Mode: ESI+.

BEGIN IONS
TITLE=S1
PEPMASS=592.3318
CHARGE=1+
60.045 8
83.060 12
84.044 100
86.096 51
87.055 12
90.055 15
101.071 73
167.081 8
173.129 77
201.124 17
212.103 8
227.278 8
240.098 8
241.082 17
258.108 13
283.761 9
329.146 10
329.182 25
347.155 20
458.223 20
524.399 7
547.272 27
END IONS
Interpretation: By mass alone: 173.129 C8H17N2O2+, 167.081 C8H11N2O2+, 101.071 C4H9N2O+, 90.055 C3H8NO2+, 87.055 C3H7N2O+, 86.096 C5H12N+, 84.044 C4H6NO+, 83.060 C4H7N2+, 60.045 C2H6NO+. tR 180 s.

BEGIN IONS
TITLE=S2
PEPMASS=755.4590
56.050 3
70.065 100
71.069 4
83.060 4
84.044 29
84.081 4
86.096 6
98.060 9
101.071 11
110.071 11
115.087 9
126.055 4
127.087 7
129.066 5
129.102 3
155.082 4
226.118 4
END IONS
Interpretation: By mass alone: 129.066 C5H9N2O2+, 127.087 C6H11N2O+, 115.087 C5H11N2O+, 110.071 C5H8N3+, 101.071 C4H9N2O+, 98.060 C5H8NO+, 86.096 C5H12N+, 84.044 C4H6NO+, 70.065 C4H8N+. tR 194 s.

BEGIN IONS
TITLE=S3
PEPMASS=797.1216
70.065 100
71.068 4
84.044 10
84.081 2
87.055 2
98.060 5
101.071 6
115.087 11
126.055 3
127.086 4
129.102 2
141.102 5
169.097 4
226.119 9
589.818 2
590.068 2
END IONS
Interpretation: By mass alone: 115.087 C5H11N2O+, 101.071 C4H9N2O+, 84.044 C4H6NO+, 70.065 C4H8N+. tR 201 s.

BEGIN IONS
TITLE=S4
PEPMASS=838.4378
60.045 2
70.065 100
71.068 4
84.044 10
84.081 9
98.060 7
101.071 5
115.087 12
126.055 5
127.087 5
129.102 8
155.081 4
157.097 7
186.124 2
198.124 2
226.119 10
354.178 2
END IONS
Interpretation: By mass alone: 157.097 C7H13N2O2+, 129.102 C6H13N2O+, 115.087 C5H11N2O+, 101.071 C4H9N2O+, 98.060 C5H8NO+, 84.081 C5H10N+, 84.044 C4H6NO+, 70.065 C4H8N+. tR 201 s.

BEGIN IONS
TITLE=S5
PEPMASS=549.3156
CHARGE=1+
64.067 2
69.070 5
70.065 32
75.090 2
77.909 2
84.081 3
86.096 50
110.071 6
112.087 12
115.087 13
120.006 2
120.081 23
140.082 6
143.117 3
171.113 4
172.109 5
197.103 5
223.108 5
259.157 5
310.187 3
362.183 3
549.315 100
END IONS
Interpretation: By mass alone: 171.113 C8H15N2O2+, 140.082 C6H10N3O+, 120.081 C8H10N+, 115.087 C5H11N2O+, 112.087 C5H10N3+, 110.071 C5H8N3+, 86.096 C5H12N+, 84.081 C5H10N+, 70.065 C4H8N+, 69.070 C5H9+. tR 203 s.

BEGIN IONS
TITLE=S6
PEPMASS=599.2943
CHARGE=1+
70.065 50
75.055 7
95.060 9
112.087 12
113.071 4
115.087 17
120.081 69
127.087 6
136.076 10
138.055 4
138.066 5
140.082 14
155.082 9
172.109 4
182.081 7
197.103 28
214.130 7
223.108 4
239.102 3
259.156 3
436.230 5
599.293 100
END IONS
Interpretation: By mass alone: 155.082 C7H11N2O2+, 140.082 C6H10N3O+, 138.066 C6H8N3O+, 138.055 C7H8NO2+, 136.076 C8H10NO+, 127.087 C6H11N2O+, 120.081 C8H10N+, 115.087 C5H11N2O+, 113.071 C5H9N2O+, 112.087 C5H10N3+, 95.060 C5H7N2+, 75.055 C2H7N2O+, 70.065 C4H8N+. tR 204 s.

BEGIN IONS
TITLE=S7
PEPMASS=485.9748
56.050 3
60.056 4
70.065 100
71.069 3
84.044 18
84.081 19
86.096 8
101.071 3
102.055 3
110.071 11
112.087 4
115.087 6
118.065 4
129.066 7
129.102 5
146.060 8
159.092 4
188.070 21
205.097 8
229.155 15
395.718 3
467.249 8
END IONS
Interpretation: By mass alone: 129.102 C6H13N2O+, 129.066 C5H9N2O2+, 115.087 C5H11N2O+, 110.071 C5H8N3+, 86.096 C5H12N+, 84.081 C5H10N+, 84.044 C4H6NO+, 70.065 C4H8N+. tR 204 s.

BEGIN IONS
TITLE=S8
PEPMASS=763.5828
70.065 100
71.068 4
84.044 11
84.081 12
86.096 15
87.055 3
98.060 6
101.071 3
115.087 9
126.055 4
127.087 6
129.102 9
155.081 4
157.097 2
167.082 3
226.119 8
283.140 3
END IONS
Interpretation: By mass alone: 129.102 C6H13N2O+, 127.087 C6H11N2O+, 115.087 C5H11N2O+, 98.060 C5H8NO+, 86.096 C5H12N+, 84.081 C5H10N+, 84.044 C4H6NO+, 70.065 C4H8N+. tR 217 s.

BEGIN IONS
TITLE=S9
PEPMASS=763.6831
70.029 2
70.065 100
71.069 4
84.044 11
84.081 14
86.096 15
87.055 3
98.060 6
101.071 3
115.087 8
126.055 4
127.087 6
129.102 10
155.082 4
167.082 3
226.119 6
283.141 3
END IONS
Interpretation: By mass alone: 129.102 C6H13N2O+, 127.087 C6H11N2O+, 115.087 C5H11N2O+, 98.060 C5H8NO+, 86.096 C5H12N+, 84.081 C5H10N+, 84.044 C4H6NO+, 70.065 C4H8N+. tR 217 s.

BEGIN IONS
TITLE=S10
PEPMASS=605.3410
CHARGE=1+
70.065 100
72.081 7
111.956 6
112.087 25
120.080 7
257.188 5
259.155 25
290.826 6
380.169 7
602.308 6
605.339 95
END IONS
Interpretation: Ion C28H45N8O7+, likely [M+H]+ of C28H44N8O7; structure open. Class: Polypeptides. This scan alone may not settle the call. Estimated probability 0.89. tR 227 s.
Chance of each structure for C28H44N8O7 [M+H]+: 0.17 CC(C)C(NC(=O)C(CO)NC(=O)C1CCCN1C(=O)C(Cc1ccccc1)NC(=O)C(N)CCCNC(=N)N)C(=O)O (in silico); 0.83 not listed
Peaks: 70.065: C4H8N+; 72.081: C4H10N+; 112.087: C5H10N3+; 120.080: C8H10N+; 605.339: C28H45N8O7+ precursor

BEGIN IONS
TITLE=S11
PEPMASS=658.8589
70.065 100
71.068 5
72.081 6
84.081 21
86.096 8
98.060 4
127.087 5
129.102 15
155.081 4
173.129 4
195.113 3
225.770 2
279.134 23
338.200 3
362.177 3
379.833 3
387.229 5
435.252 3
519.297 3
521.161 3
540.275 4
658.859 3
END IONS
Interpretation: By mass alone: 129.102 C6H13N2O+, 86.096 C5H12N+, 84.081 C5H10N+, 72.081 C4H10N+, 70.065 C4H8N+. tR 234 s.

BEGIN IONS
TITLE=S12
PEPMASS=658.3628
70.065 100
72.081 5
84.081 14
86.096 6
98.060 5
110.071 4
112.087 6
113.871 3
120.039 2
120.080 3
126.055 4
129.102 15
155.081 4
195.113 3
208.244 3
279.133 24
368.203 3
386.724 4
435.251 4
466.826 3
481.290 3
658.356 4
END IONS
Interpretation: By mass alone: 129.102 C6H13N2O+, 112.087 C5H10N3+, 86.096 C5H12N+, 84.081 C5H10N+, 72.081 C4H10N+, 70.065 C4H8N+. tR 234 s.

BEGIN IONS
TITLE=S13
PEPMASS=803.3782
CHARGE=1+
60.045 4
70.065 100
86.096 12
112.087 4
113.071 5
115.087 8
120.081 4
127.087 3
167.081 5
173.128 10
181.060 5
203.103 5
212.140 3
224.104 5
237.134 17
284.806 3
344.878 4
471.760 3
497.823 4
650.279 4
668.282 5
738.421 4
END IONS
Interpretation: Ion C33H55N8O15+, likely [M+H]+ of C33H54N8O15; structure open. Class: Polypeptides. This scan alone may not settle the call. Estimated probability 0.88. tR 235 s.
Peaks: 60.045: C2H6NO+; 70.065: C4H8N+; 86.096: C5H12N+; 112.087: C5H10N3+; 113.071: C5H9N2O+; 115.087: C5H11N2O+; 167.081: C8H11N2O2+; 173.128: C8H17N2O2+; 181.060: C8H9N2O3+; 224.104: C10H14N3O3+

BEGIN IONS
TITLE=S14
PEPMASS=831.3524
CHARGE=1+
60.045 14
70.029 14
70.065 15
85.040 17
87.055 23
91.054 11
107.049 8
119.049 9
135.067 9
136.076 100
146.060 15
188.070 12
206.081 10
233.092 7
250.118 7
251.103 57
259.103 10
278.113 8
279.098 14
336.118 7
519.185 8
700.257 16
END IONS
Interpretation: By mass alone: 136.076 C8H10NO+, 107.049 C7H7O+, 91.054 C7H7+, 87.055 C3H7N2O+, 85.040 C3H5N2O+, 70.065 C4H8N+, 70.029 C3H4NO+, 60.045 C2H6NO+. tR 237 s.

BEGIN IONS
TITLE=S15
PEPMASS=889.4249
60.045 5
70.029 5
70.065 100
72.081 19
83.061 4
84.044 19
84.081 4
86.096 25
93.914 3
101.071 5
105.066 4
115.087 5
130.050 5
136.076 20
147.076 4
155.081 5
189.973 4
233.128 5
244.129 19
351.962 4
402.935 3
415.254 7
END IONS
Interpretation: By mass alone: 136.076 C8H10NO+, 130.050 C5H8NO3+, 86.096 C5H12N+, 84.044 C4H6NO+, 72.081 C4H10N+, 70.065 C4H8N+, 70.029 C3H4NO+, 60.045 C2H6NO+. tR 260 s.

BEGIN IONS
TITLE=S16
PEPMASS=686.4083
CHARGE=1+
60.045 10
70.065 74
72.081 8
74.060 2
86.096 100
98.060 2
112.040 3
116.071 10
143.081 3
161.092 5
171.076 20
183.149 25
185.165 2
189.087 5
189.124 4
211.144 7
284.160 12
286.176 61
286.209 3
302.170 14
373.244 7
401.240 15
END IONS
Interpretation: Tentative composition C31H56N7O10+. The call may need more than this one scan. Estimated probability 0.53. tR 263 s.
Peaks: 60.045: C2H6NO+; 70.065: C4H8N+; 72.081: C4H10N+; 86.096: C5H12N+; 116.071: C5H10NO2+; 161.092: C6H13N2O3+; 171.076: C7H11N2O3+; 183.149: C10H19N2O+; 189.087: C7H13N2O4+; 189.124: C8H17N2O3+; 211.144: C11H19N2O2+; 284.160: C13H22N3O4+; 286.176: C13H24N3O4+; 302.170: C13H24N3O5+; 373.244: C17H33N4O5+

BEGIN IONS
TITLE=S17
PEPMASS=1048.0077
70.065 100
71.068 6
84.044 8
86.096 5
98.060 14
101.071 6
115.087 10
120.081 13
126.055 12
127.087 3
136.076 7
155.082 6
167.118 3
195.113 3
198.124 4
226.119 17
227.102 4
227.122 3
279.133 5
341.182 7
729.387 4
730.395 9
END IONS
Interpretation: By mass alone: 155.082 C7H11N2O2+, 136.076 C8H10NO+, 126.055 C6H8NO2+, 120.081 C8H10N+, 115.087 C5H11N2O+, 101.071 C4H9N2O+, 98.060 C5H8NO+, 86.096 C5H12N+, 84.044 C4H6NO+, 70.065 C4H8N+. tR 263 s.

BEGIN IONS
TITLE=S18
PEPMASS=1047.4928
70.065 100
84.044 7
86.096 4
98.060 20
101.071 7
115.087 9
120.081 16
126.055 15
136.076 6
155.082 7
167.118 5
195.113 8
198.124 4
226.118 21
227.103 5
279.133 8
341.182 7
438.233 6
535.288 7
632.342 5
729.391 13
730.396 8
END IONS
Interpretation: Ion C54H67N10O12+, likely [2M+H]+ of C27H33N5O6; structure open. This ion alone may not settle the call. Estimated probability 0.87. tR 263 s.
Peaks: 70.065: C4H8N+; 84.044: C4H6NO+; 86.096: C5H12N+; 98.060: C5H8NO+; 101.071: C4H9N2O+; 115.087: C5H11N2O+; 120.081: C8H10N+; 126.055: C6H8NO2+; 136.076: C8H10NO+; 155.082: C7H11N2O2+; 167.118: C9H15N2O+; 195.113: C10H15N2O2+; 226.118: C10H16N3O3+; 227.103: C10H15N2O4+; 279.133: C14H19N2O4+; 438.233: C19H36NO10+

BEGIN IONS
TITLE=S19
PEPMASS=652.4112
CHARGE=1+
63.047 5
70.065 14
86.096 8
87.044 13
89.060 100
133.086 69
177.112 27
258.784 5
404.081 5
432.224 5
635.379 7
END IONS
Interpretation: Likely HO-PEG14-OH, OCCOCCOCCOCCOCCOCCOCCOCCOCCOCCOCCOCCOCCOCCO (C28H58O15, [M+NH4]+). Class: Organooxygen compounds. Estimated probability 0.84. tR 264 s.
Chance of each structure for C28H58O15 [M+NH4]+: 0.84 HO-PEG14-OH, OCCOCCOCCOCCOCCOCCOCCOCCOCCOCCOCCOCCOCCOCCO; 0.16 not listed
Peaks: 87.044: C4H7O2+; 89.060: C4H9O2+; 133.086: C6H13O3+; 177.112: C8H17O4+

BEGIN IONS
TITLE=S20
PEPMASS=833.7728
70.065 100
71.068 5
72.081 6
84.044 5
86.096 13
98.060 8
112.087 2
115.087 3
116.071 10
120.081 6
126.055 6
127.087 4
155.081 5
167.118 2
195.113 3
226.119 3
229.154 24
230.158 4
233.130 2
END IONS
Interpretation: By mass alone: 155.081 C7H11N2O2+, 126.055 C6H8NO2+, 120.081 C8H10N+, 116.071 C5H10NO2+, 98.060 C5H8NO+, 86.096 C5H12N+, 84.044 C4H6NO+, 72.081 C4H10N+, 70.065 C4H8N+. tR 267 s.

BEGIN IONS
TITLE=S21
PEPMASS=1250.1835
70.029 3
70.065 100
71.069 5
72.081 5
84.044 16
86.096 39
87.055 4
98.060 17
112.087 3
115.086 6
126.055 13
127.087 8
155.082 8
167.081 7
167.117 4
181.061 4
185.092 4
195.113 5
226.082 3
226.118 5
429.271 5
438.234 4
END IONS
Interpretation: By mass alone: 167.081 C8H11N2O2+, 155.082 C7H11N2O2+, 127.087 C6H11N2O+, 126.055 C6H8NO2+, 115.086 C5H11N2O+, 98.060 C5H8NO+, 86.096 C5H12N+, 84.044 C4H6NO+, 70.065 C4H8N+. tR 267 s.

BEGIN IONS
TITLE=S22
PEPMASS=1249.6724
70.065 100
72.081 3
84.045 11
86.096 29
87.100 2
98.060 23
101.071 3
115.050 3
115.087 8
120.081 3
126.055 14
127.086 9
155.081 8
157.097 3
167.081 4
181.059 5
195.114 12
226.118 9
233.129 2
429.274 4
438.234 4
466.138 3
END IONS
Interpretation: By mass alone: 155.081 C7H11N2O2+, 127.086 C6H11N2O+, 126.055 C6H8NO2+, 115.087 C5H11N2O+, 98.060 C5H8NO+, 86.096 C5H12N+, 84.045 C4H6NO+, 70.065 C4H8N+. tR 268 s.

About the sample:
Sample origin: Homo sapiens
Instrument: Q Exactive
Treatment: after Trikafta
Clinical group: cystic fibrosis
Dataset: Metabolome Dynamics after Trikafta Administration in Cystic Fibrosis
